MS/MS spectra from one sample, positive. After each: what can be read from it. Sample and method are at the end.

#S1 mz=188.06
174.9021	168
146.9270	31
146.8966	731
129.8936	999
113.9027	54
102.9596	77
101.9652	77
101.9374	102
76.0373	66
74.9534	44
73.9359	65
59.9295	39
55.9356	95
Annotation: Likely inorganic or metal-containing ion. Estimated probability 0.80. Eluted at 8.4 min.

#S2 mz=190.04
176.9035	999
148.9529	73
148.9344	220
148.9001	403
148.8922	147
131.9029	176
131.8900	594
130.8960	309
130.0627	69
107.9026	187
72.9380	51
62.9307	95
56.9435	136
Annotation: Likely inorganic or metal-containing ion. A better scan would help confirm this. Estimated probability 0.78. Eluted at 8.4 min.

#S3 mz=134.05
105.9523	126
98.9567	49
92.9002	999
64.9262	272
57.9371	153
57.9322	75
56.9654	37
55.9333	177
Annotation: Likely inorganic or metal-containing ion. Estimated probability 0.80. Eluted at 8.4 min.

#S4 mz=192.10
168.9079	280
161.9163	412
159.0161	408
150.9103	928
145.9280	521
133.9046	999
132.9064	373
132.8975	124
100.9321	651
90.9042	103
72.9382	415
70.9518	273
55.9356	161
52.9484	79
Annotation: Likely inorganic or metal-containing ion. A better scan would help confirm this. Estimated probability 0.78. The spectrum may be mixed. Eluted at 8.4 min.

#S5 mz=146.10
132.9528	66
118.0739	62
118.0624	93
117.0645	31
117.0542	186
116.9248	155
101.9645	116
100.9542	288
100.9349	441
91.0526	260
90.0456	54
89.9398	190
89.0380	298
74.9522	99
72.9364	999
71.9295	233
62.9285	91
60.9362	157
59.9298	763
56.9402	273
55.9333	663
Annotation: Likely inorganic or metal-containing ion. Estimated probability 0.80. Eluted at 8.5 min.

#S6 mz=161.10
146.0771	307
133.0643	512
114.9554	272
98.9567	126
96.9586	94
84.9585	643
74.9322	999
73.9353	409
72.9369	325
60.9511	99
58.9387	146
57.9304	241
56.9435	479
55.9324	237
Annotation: Likely inorganic or metal-containing ion. A better scan would help confirm this. Estimated probability 0.78. Eluted at 8.5 min.

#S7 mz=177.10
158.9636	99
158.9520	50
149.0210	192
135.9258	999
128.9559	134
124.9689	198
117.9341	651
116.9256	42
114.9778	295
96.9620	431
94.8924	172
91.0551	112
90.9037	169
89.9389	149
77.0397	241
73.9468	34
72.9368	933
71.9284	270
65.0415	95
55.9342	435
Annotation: Likely inorganic or metal-containing ion. A better scan would help confirm this. Estimated probability 0.78. Eluted at 8.5 min.

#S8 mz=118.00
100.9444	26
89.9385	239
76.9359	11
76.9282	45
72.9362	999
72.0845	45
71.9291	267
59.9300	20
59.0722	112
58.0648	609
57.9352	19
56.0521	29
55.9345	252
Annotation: Likely inorganic or metal-containing ion. Estimated probability 0.80. Eluted at 8.5 min.

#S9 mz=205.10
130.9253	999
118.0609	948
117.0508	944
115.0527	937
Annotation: Likely inorganic or metal-containing ion. A better scan would help confirm this. Estimated probability 0.78. Eluted at 8.5 min.

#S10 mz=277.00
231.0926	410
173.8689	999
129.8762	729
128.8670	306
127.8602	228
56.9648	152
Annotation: Likely inorganic or metal-containing ion. A better scan would help confirm this. Estimated probability 0.78. Eluted at 8.5 min.

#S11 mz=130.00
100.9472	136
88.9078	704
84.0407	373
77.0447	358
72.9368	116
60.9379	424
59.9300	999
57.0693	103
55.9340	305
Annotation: Likely inorganic or metal-containing ion. Estimated probability 0.80. Eluted at 8.5 min.

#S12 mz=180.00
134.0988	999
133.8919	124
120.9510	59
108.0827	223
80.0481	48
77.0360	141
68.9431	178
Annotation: Likely inorganic or metal-containing ion. A better scan would help confirm this. Estimated probability 0.78. Eluted at 8.5 min.

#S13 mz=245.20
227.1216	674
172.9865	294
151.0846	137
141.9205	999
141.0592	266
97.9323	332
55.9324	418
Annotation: Likely inorganic or metal-containing ion. A better scan would help confirm this. Estimated probability 0.78. Eluted at 8.5 min.

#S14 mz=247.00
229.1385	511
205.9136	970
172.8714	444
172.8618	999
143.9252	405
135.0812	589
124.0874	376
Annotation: Likely inorganic or metal-containing ion. A better scan would help confirm this. Estimated probability 0.78. Eluted at 8.5 min.

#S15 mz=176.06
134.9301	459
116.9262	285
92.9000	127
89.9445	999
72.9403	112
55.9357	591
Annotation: Likely inorganic or metal-containing ion. A better scan would help confirm this. Estimated probability 0.78. Eluted at 8.5 min.

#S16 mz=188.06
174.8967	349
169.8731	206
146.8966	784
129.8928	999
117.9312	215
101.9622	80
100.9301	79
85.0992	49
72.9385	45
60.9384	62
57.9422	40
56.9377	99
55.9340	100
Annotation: Likely inorganic or metal-containing ion. Estimated probability 0.80. Eluted at 8.5 min.

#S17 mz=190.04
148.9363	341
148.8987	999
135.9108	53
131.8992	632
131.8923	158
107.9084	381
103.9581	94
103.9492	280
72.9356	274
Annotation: Likely inorganic or metal-containing ion. Estimated probability 0.80. Eluted at 8.5 min.

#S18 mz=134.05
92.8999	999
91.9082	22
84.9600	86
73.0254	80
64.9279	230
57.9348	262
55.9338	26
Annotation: Likely inorganic or metal-containing ion. A better scan would help confirm this. Estimated probability 0.78. Eluted at 8.5 min.

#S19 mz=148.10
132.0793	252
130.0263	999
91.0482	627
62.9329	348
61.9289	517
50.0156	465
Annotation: Likely inorganic or metal-containing ion. A better scan would help confirm this. Estimated probability 0.78. Eluted at 8.5 min.

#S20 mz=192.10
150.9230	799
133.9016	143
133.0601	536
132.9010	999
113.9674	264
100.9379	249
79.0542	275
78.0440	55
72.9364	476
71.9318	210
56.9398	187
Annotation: Likely inorganic or metal-containing ion. A better scan would help confirm this. Estimated probability 0.78. Eluted at 8.5 min.

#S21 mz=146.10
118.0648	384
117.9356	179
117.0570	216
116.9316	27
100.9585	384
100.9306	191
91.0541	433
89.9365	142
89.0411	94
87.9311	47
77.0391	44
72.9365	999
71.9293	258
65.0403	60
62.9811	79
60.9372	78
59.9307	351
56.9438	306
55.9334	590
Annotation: Likely inorganic or metal-containing ion. Estimated probability 0.80. Eluted at 8.5 min.

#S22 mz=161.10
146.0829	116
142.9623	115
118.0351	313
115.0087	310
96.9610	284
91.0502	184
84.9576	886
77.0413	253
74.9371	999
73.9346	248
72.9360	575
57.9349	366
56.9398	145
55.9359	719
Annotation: Likely inorganic or metal-containing ion. A better scan would help confirm this. Estimated probability 0.78. Eluted at 8.5 min.

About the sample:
Organism: Mus musculus
Acquired on: ABI Sciex 5600 TripleTOF
Genotype: wild type
Material: serum
Treatment: untreated control
Sample: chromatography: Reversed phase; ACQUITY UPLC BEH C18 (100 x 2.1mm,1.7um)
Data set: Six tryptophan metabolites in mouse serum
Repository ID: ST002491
